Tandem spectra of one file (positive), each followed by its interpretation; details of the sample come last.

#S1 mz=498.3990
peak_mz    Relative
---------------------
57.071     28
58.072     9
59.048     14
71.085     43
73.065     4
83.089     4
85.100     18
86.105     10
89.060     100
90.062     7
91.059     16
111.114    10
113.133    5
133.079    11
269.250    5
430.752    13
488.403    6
Tentatively CCCCCCCCCCCOCCOCCOCCOCCOCCOCCOCCO or a related isomer (C25H52O8, [M+NH4]+). Estimated probability 0.52. Observed at 149 s.
Peak formulas, by exact mass: m/z 113.133 C8H17+ | m/z 89.060 C4H9O2+ | m/z 85.100 C6H13+ | m/z 73.065 C4H9O+ | m/z 71.085 C5H11+ | m/z 59.048 C3H7O+ | m/z 57.071 C4H9+
Ranked candidates for C25H52O8 [M+NH4]+: 52% CCCCCCCCCCCOCCOCCOCCOCCOCCOCCOCCO | 48% none of these

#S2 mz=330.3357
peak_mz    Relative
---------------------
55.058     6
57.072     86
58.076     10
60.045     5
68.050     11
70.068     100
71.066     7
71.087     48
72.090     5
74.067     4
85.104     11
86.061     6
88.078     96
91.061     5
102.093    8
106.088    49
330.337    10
The ion is C20H44NO2+. This scan alone may not settle the call. Some main peaks are unassigned, so the spectrum may be mixed. Observed at 152 s.

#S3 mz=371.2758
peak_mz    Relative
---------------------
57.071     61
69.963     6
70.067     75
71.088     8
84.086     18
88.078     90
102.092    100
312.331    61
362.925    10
The ion is C19H40NaO5+. Another ion of the same compound would help confirm this. Some main peaks are unassigned, so the spectrum may be mixed. Observed at 152 s.

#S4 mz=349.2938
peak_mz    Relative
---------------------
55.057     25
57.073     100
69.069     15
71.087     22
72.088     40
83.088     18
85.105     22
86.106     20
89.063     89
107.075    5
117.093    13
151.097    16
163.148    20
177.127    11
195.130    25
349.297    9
The ion is C19H41O5+. This scan alone may not settle the call. Some main peaks are unassigned, so the spectrum may be mixed. Observed at 152 s.

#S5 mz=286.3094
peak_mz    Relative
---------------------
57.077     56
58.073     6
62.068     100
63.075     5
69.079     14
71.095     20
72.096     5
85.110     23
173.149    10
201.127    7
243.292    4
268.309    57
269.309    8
Best ion formula, uncertain: C18H40NO+. This scan alone may not settle the call. Observed at 153 s.

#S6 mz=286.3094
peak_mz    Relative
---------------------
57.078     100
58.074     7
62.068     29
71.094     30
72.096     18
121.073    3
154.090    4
Best ion formula, uncertain: C18H40NO+. This scan alone may not settle the call. Some main peaks are unassigned, so the spectrum may be mixed. Observed at 153 s.

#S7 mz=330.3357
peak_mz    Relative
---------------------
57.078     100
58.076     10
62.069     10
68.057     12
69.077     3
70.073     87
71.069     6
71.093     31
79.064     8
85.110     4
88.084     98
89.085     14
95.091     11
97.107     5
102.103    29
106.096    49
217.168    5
The ion is C20H44NO2+. This scan alone may not settle the call. Some main peaks are unassigned, so the spectrum may be mixed. Observed at 153 s.

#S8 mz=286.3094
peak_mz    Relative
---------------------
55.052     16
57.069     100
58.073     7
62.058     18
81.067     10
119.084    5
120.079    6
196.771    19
Best ion formula, uncertain: C18H40NO+. Estimated probability 0.80. Observed at 154 s.
Peak formulas, by exact mass: m/z 57.069 C4H9+

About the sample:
Organism or sample type: Antarctic bacteria
Mass spectrometer: Agilent QTOF
Medium: CGA
Treatment: untreated control
Dataset: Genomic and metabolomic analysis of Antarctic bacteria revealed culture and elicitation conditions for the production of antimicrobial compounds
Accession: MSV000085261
